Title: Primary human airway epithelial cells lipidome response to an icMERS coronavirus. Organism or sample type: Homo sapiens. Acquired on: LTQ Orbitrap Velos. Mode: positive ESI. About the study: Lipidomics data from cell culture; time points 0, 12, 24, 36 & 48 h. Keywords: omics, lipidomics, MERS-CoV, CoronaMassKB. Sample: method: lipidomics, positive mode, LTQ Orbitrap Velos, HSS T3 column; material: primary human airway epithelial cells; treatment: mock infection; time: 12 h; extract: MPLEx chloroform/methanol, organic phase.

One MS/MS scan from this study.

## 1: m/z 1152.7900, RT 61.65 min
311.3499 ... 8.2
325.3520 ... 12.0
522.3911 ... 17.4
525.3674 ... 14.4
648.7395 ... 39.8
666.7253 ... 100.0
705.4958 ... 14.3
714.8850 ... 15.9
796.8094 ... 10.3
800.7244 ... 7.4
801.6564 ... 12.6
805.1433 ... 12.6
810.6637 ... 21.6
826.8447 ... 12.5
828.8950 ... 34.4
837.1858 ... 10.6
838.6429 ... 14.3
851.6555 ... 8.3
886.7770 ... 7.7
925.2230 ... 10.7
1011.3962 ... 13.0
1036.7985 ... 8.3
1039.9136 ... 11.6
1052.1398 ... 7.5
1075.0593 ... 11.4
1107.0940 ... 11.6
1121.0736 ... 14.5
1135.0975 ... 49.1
Tentative composition C60H114NO19+. Another ion of the same compound would help confirm this.
